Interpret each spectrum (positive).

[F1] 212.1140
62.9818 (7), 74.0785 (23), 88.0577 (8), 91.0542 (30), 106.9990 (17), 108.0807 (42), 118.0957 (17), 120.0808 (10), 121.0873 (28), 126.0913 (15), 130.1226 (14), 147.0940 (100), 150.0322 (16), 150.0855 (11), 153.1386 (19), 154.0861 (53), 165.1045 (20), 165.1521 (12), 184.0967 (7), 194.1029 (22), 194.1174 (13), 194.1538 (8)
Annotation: Best ion formula, uncertain: C8H14N5O2+. This ion alone may not settle the call. Retention 750 s.

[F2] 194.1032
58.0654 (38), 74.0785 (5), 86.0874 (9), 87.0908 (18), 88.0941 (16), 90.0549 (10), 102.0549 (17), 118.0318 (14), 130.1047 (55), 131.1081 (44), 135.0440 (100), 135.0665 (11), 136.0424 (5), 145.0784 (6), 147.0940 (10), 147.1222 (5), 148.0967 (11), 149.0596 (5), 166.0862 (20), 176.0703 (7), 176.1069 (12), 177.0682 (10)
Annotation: The ion is C8H12N5O+. A better scan would help confirm this. Retention 779 s.
Peak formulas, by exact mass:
- 58.0654 C3H8N+
- 135.0665 C6H7N4+

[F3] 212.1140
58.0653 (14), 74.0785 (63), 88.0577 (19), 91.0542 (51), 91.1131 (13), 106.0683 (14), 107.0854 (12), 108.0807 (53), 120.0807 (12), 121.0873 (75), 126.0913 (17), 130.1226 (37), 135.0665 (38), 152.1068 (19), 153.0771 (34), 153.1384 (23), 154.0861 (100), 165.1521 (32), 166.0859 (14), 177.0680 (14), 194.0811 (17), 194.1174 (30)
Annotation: Best ion formula, uncertain: C8H14N5O2+. This ion alone may not settle the call. Retention 728 s.

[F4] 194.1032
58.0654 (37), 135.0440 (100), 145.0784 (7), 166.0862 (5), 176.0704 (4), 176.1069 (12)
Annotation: Best ion formula, uncertain: C8H12N5O+. A better scan would help confirm this. Retention 877 s.
Peak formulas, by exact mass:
- 58.0654 C3H8N+

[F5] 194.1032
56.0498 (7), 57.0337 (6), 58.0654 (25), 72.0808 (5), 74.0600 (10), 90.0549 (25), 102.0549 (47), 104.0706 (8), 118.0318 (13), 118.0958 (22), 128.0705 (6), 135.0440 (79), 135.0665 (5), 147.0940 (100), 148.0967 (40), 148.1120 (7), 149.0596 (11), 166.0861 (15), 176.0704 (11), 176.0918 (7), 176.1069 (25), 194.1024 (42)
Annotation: Best ion formula, uncertain: C8H12N5O+. The call may need more than this one scan. Retention 691 s.
Peak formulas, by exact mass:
- 56.0498 C3H6N+
- 57.0337 C3H5O+
- 58.0654 C3H8N+
- 72.0808 C4H10N+
- 74.0600 C3H8NO+
- 135.0665 C6H7N4+
- 176.0918 C8H10N5+
- 194.1024 C8H12N5O+ precursor

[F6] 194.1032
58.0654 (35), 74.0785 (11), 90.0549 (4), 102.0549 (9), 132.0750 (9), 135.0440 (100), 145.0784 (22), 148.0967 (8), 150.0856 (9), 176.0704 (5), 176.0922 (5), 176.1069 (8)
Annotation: Best ion formula, uncertain: C8H12N5O+. A better scan would help confirm this. Retention 840 s.
Peak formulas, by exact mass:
- 58.0654 C3H8N+
- 176.0922 C8H10N5+

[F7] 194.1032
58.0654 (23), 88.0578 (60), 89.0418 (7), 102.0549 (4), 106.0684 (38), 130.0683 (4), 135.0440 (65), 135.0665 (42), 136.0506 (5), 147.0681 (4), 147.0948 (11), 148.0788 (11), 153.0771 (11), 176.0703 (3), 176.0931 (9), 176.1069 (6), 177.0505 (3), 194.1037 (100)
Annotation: Best ion formula, uncertain: C8H12N5O+. A better scan would help confirm this. Retention 806 s.
Peak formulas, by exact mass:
- 58.0654 C3H8N+
- 135.0665 C6H7N4+
- 136.0506 C6H6N3O+
- 147.0681 C7H7N4+
- 153.0771 C6H9N4O+
- 176.0931 C8H10N5+
- 194.1037 C8H12N5O+ precursor

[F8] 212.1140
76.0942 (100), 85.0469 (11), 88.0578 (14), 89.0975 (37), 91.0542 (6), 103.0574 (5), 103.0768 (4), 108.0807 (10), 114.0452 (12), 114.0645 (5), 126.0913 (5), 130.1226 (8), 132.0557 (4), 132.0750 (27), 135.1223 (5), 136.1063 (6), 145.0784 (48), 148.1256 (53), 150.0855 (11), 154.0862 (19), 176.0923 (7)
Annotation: Best ion formula, uncertain: C8H14N5O2+. This ion alone may not settle the call. Some main peaks are unassigned, so the spectrum may be mixed. Retention 848 s.

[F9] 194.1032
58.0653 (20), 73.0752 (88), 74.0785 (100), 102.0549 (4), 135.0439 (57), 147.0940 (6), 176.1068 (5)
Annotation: The ion is C8H12N5O+. A better scan would help confirm this. Retention 720 s.
Peak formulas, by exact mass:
- 58.0653 C3H8N+
- 73.0752 C3H9N2+

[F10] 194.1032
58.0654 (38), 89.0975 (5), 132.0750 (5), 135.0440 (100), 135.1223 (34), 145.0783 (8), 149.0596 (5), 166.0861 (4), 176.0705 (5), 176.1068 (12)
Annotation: Best ion formula, uncertain: C8H12N5O+. A better scan would help confirm this. Retention 884 s.
Peak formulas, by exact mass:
- 58.0654 C3H8N+

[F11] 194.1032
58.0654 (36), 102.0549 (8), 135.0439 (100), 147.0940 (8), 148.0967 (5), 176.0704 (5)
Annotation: Best ion formula, uncertain: C8H12N5O+. A better scan would help confirm this. Retention 757 s.
Peak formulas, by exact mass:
- 58.0654 C3H8N+

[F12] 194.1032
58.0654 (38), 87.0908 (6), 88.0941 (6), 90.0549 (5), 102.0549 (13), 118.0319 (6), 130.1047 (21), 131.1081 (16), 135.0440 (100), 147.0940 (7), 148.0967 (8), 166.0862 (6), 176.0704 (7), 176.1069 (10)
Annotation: Best ion formula, uncertain: C8H12N5O+. A better scan would help confirm this. Retention 772 s.
Peak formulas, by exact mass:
- 58.0654 C3H8N+

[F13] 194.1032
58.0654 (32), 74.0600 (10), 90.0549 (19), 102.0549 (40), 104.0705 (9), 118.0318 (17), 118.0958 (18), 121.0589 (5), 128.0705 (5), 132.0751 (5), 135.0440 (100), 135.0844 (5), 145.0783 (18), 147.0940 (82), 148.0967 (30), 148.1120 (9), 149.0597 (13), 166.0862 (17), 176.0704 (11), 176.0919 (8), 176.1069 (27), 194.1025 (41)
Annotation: Best ion formula, uncertain: C7H16NO5+. The call may need more than this one scan. Retention 698 s.

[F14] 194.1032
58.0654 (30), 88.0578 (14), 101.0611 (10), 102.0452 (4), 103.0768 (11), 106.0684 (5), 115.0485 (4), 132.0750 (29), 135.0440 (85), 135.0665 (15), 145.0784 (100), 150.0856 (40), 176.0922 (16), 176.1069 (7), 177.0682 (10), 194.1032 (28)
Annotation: Best ion formula, uncertain: C8H12N5O+. A better scan would help confirm this. Retention 819 s.

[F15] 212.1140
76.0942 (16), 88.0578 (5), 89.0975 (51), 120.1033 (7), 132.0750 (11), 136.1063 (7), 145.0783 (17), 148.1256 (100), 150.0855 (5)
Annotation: Best ion formula, uncertain: C8H14N5O2+. This ion alone may not settle the call. Some main peaks are unassigned, so the spectrum may be mixed. Retention 855 s.

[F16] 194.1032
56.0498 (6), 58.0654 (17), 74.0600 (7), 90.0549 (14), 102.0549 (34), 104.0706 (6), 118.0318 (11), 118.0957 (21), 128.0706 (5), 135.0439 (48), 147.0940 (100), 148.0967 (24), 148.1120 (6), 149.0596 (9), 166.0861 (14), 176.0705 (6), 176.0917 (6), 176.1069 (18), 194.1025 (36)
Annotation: Best ion formula, uncertain: C8H12N5O+. The call may need more than this one scan. Retention 683 s.

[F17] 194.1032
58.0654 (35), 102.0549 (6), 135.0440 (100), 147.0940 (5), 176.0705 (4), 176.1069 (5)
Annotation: Best ion formula, uncertain: C8H12N5O+. A better scan would help confirm this. Retention 734 s.
Peak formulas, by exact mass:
- 58.0654 C3H8N+

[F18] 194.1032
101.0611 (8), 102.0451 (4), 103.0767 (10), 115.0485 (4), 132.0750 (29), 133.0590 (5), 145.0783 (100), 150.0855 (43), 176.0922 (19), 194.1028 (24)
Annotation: Best ion formula, uncertain: C8H12N5O+. A better scan would help confirm this. Some main peaks are unassigned, so the spectrum may be mixed. Retention 826 s.

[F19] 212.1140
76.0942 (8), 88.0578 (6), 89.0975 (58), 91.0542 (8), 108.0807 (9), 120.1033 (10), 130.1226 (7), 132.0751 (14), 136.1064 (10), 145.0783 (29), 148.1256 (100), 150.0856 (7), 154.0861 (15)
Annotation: Best ion formula, uncertain: C8H14N5O2+. This ion alone may not settle the call. Some main peaks are unassigned, so the spectrum may be mixed. Retention 863 s.

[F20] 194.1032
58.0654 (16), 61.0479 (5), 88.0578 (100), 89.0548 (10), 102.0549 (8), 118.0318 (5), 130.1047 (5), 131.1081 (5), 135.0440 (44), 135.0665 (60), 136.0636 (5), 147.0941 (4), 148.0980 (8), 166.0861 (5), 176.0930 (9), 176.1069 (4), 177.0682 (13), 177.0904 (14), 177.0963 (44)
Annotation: Best ion formula, uncertain: C8H12N5O+. The call may need more than this one scan. Retention 786 s.

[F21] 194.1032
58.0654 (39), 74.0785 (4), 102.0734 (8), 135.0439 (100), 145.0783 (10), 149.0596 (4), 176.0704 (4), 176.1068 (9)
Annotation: Best ion formula, uncertain: C8H12N5O+. A better scan would help confirm this. Retention 869 s.
Peak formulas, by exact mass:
- 58.0654 C3H8N+

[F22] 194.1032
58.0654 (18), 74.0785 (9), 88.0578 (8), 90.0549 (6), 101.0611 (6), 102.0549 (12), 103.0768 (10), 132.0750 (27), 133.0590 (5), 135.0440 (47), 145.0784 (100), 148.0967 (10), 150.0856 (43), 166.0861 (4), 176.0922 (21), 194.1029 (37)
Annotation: Best ion formula, uncertain: C8H12N5O+. A better scan would help confirm this. Retention 833 s.

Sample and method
The study covers: Mus musculus, Saccharomyces cerevisiae
Mass spectrometer: Q Exactive Plus
Preparation in this study: Q Exactive Plus LC-MS, positive mode full-scan MS1.
Run details: method: positive mode
Project: Raw data files for NetID manuscript
